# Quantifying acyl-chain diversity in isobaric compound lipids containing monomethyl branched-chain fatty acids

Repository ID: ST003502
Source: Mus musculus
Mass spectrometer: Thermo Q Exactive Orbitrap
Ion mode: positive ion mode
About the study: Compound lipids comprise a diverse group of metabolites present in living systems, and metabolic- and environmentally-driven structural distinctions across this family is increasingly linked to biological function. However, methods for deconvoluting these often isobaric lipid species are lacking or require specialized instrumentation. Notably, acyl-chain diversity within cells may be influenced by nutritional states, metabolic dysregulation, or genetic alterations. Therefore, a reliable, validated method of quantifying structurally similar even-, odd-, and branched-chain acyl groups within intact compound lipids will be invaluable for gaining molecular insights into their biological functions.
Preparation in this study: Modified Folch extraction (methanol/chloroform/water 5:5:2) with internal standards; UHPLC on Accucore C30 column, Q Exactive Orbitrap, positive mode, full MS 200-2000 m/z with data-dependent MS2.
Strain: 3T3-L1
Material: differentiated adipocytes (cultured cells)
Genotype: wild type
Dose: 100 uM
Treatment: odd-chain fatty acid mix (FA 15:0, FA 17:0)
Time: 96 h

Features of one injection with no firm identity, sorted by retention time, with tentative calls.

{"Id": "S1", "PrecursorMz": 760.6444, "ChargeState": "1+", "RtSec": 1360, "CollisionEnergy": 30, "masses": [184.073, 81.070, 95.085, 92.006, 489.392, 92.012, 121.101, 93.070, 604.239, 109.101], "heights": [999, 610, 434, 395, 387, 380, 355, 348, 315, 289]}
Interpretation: By mass alone: 121.101 C9H13+, 109.101 C8H13+, 95.085 C7H11+, 93.070 C7H9+, 81.070 C6H9+. Formula: undetermined. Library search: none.

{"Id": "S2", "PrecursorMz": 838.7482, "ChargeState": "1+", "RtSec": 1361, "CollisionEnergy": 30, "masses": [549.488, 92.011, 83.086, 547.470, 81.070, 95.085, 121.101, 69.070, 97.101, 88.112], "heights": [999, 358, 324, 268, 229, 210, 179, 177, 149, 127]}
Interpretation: Ion formula probably C51H100NO7+.
Annotated peaks: m/z 69.070 C5H9+; m/z 81.070 C6H9+; m/z 83.086 C6H11+; m/z 95.085 C7H11+; m/z 97.101 C7H13+; m/z 121.101 C9H13+; m/z 549.488 C35H65O4+

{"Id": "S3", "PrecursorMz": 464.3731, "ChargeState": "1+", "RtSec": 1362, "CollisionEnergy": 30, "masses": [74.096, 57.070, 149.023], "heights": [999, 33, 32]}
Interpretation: Ion formula probably C28H50NO4+. (p = 0.78).
Annotated peaks: m/z 74.096 C4H12N+

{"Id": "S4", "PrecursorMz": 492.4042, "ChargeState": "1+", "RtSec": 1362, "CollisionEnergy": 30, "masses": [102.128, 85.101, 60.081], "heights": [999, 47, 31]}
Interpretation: Ion formula probably C30H54NO4+. (p = 0.81).
Annotated peaks: m/z 85.101 C6H13+

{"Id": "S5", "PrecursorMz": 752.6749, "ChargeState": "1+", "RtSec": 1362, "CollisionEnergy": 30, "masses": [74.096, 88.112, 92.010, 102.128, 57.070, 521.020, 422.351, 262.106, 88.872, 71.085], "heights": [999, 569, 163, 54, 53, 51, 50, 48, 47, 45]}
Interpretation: Ion formula probably C46H90NO6+. (p = 0.52).
Annotated peaks: m/z 57.070 C4H9+; m/z 71.085 C5H11+

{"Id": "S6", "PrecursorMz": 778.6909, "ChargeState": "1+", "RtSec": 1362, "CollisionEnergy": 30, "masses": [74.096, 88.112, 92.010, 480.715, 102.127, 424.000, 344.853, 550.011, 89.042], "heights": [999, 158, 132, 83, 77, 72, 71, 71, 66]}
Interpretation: Ion formula probably C48H92NO6+. (p = 0.81)

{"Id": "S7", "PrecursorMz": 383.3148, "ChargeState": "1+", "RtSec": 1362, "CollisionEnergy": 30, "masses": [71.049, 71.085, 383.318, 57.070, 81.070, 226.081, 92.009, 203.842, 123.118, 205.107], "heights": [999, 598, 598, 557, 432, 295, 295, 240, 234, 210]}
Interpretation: Formula candidates: C23H43O4+ (score 0.58, explains 52%). Top candidate: [M+H]+ of C23H42O4. If C23H43O4+: assigned ions: 81.070 C6H9+, 71.085 C5H11+, 71.049 C4H7O+, 57.070 C4H9+. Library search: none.

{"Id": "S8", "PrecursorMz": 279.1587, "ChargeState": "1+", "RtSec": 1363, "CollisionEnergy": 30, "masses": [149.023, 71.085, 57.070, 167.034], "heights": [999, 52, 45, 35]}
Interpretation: Tentatively MEHP, CCCCC(CC)COC(=O)c1ccccc1C(=O)O (C16H22O4, [M+H]+). Likely class: Benzene and substituted derivatives. (p = 0.66).
Annotated peaks: m/z 57.070 C4H9+; m/z 71.085 C5H11+; m/z 149.023 C8H5O3+
Ranked candidates for C16H22O4 [M+H]+: 0.66 MEHP, CCCCC(CC)COC(=O)c1ccccc1C(=O)O; 0.04 Octyl hydrogen phthalate, CCCCCCCCOC(=O)c1ccccc1C(=O)O; 0.30 none of these

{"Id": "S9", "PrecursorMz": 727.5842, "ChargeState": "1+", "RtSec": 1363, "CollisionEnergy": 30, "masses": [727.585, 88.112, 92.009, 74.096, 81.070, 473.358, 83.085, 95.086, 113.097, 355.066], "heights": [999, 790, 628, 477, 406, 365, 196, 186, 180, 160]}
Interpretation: Composition C44H80NaO6+; not identified further. Likely class: Glycerolipids. This ion alone may not settle the call. (p = 0.92).
Annotated peaks: m/z 81.070 C6H9+; m/z 83.085 C6H11+; m/z 95.086 C7H11+; m/z 113.097 C7H13O+; m/z 473.358 C28H50NaO4+; m/z 727.585 precursor

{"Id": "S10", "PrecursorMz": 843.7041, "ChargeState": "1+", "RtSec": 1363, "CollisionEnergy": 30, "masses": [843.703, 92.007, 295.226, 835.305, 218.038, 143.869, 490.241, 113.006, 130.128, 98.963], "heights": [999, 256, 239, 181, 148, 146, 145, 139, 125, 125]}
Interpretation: Composition C51H96NaO7+; not identified further. A better scan would help confirm this.

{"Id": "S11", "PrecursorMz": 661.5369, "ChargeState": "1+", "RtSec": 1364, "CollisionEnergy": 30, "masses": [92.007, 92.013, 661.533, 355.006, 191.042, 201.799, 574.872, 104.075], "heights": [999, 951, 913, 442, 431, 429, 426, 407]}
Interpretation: Composition C39H74NaO6+; not identified further. A better scan would help confirm this. Much of the strong signal is not assigned to this ion.

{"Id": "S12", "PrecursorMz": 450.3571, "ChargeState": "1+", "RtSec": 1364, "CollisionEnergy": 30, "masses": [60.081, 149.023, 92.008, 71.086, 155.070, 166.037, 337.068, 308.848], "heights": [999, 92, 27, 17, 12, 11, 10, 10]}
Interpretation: Composition C27H48NO4+; not identified further. A better scan would help confirm this. (p = 0.95).
Annotated peaks: m/z 60.081 C3H10N+; m/z 149.023 C8H5O3+

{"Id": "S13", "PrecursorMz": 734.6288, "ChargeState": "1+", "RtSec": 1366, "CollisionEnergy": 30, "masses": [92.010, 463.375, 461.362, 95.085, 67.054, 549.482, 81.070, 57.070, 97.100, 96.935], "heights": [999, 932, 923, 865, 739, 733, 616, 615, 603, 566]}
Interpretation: C45H84NO6+; most likely C45H80O6 as [M+NH4]+. No structure assigned. (p = 0.79).
Annotated peaks: m/z 57.070 C4H9+; m/z 67.054 C5H7+; m/z 81.070 C6H9+; m/z 95.085 C7H11+; m/z 97.100 C7H13+; m/z 461.362 C29H49O4+

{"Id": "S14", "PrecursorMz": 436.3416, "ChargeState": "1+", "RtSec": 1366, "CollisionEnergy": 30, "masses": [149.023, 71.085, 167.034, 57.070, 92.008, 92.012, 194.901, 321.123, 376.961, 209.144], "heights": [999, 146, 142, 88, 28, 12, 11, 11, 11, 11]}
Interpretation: C26H46NO4+; most likely C26H42O4 as [M+NH4]+. No structure assigned. Likely class: Benzene and substituted derivatives. (p = 0.93).
Annotated peaks: m/z 57.070 C4H9+; m/z 71.085 C5H11+; m/z 149.023 C8H5O3+; m/z 167.034 C8H7O4+
Ranked candidates for C26H42O4 [M+NH4]+: 0.11 Dinonyl phthalate, CCCCCCCCCOC(=O)c1ccccc1C(=O)OCCCCCCCCC; 0.05 Octyl decyl phthalate, CCCCCCCCCCOC(=O)c1ccccc1C(=O)OCCCCCCCC; 0.04 1-O-heptyl 2-O-undecyl benzene-1,2-dicarboxylate, CCCCCCCCCCCOC(=O)c1ccccc1C(=O)OCCCCCCC; 0.03 bis(2-ethylheptyl) benzene-1,2-dicarboxylate, CCCCCC(CC)COC(=O)c1ccccc1C(=O)OCC(CC)CCCCC; 0.77 none of these

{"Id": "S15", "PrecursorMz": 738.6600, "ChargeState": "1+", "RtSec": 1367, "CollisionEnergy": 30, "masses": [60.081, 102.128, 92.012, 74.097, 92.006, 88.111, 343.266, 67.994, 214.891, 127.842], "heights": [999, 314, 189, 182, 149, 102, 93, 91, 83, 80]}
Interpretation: Ion formula probably C45H88NO6+. A better scan would help confirm this. (p = 0.71)
